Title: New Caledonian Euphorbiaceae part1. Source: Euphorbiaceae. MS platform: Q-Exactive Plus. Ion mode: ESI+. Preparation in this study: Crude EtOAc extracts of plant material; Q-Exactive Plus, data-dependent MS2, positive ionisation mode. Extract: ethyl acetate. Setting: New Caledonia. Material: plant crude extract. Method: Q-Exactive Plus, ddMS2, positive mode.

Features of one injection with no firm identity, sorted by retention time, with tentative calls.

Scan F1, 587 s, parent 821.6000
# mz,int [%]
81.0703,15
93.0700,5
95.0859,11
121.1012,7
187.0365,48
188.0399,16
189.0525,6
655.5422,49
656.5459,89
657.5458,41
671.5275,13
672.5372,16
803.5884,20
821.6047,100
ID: By mass alone: 95.0859 C7H11+, 93.0700 C7H9+, 81.0703 C6H9+. Formula: undetermined. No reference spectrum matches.

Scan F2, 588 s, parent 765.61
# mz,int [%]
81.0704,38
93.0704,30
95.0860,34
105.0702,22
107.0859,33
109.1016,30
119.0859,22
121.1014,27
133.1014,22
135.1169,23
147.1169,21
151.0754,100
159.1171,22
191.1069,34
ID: By mass alone: 159.1171 C12H15+, 119.0859 C9H11+, 109.1016 C8H13+, 107.0859 C8H11+, 105.0702 C8H9+, 95.0860 C7H11+, 93.0704 C7H9+, 81.0704 C6H9+. Formula: undetermined. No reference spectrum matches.

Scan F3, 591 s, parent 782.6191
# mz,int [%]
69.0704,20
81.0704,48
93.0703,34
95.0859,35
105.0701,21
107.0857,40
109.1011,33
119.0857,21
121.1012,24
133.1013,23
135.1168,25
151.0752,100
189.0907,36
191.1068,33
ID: By mass alone: 119.0857 C9H11+, 109.1011 C8H13+, 107.0857 C8H11+, 105.0701 C8H9+, 95.0859 C7H11+, 93.0703 C7H9+, 81.0704 C6H9+, 69.0704 C5H9+. Formula: undetermined. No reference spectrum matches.

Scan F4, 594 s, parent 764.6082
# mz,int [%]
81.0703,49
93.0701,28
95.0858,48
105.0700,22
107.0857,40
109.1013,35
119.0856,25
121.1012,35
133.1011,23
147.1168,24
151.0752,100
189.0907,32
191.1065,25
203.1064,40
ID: By mass alone: 119.0856 C9H11+, 109.1013 C8H13+, 107.0857 C8H11+, 105.0700 C8H9+, 95.0858 C7H11+, 93.0701 C7H9+, 81.0703 C6H9+. Formula: undetermined. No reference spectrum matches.

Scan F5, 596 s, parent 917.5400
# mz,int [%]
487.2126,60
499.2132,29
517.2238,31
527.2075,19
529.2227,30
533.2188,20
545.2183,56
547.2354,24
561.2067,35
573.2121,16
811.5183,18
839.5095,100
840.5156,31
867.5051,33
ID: Formula: undetermined. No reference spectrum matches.

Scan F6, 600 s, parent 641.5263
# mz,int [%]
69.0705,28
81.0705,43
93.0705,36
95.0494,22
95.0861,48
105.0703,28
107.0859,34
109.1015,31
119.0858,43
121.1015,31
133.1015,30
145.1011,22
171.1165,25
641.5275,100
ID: By mass alone: 171.1165 C13H15+, 119.0858 C9H11+, 109.1015 C8H13+, 107.0859 C8H11+, 105.0703 C8H9+, 95.0861 C7H11+, 95.0494 C6H7O+, 93.0705 C7H9+, 81.0705 C6H9+, 69.0705 C5H9+. Formula: undetermined. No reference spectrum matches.

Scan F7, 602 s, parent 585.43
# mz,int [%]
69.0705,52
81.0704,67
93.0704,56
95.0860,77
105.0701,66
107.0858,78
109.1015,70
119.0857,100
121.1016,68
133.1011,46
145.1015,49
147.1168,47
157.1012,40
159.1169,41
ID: By mass alone: 159.1169 C12H15+, 157.1012 C12H13+, 119.0857 C9H11+, 109.1015 C8H13+, 107.0858 C8H11+, 105.0701 C8H9+, 95.0860 C7H11+, 93.0704 C7H9+, 81.0704 C6H9+, 69.0705 C5H9+. Formula: undetermined. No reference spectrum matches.

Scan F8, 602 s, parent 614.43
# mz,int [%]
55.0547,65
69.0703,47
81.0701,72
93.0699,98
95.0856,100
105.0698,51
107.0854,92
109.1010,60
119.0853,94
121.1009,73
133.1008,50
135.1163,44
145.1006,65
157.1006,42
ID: Best ion formula, uncertain: C41H57O4+. What was isolated is the M+1 isotope of that ion. Estimated probability 0.62.

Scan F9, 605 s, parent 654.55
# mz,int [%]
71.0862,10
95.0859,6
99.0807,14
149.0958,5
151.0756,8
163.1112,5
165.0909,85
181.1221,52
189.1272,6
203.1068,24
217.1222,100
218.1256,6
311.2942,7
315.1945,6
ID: By mass alone: 99.0807 C6H11O+, 95.0859 C7H11+, 71.0862 C5H11+. Formula: undetermined. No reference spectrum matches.

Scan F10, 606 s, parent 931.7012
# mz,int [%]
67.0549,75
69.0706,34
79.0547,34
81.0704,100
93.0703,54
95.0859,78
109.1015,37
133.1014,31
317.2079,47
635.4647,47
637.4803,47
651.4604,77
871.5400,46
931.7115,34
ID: By mass alone: 109.1015 C8H13+, 95.0859 C7H11+, 93.0703 C7H9+, 81.0704 C6H9+, 79.0547 C6H7+, 67.0549 C5H7+. Formula: undetermined. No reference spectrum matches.

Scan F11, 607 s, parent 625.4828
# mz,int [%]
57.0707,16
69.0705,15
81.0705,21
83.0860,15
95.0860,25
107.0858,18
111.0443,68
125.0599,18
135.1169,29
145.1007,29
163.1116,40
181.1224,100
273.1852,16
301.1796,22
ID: By mass alone: 163.1116 C11H15O+, 125.0599 C7H9O2+, 111.0443 C6H7O2+, 107.0858 C8H11+, 95.0860 C7H11+, 83.0860 C6H11+, 81.0705 C6H9+, 69.0705 C5H9+. Formula: undetermined. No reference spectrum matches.

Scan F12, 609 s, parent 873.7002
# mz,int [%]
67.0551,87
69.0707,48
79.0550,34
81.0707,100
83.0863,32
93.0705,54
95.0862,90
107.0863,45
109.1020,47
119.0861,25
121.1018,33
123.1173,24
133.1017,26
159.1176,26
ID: By mass alone: 159.1176 C12H15+, 119.0861 C9H11+, 107.0863 C8H11+, 95.0862 C7H11+, 93.0705 C7H9+. Formula: undetermined. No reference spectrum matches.

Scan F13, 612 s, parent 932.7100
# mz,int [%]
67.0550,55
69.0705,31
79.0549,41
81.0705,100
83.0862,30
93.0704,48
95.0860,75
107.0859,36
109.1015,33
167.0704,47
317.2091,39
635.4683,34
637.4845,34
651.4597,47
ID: By mass alone: 109.1015 C8H13+, 107.0859 C8H11+, 95.0860 C7H11+, 93.0704 C7H9+, 83.0862 C6H11+, 81.0705 C6H9+, 79.0549 C6H7+, 69.0705 C5H9+. Formula: undetermined. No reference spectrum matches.

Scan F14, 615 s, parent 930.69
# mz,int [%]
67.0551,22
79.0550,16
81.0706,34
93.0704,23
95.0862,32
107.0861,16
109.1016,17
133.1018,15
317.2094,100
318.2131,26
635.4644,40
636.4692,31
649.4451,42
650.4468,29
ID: Best ion formula, uncertain: C57H94NaO8+.

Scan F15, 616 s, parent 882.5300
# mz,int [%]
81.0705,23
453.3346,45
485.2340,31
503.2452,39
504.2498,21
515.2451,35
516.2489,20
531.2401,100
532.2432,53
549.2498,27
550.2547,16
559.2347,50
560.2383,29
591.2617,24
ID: By mass alone: 81.0705 C6H9+. Formula: undetermined. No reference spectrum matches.
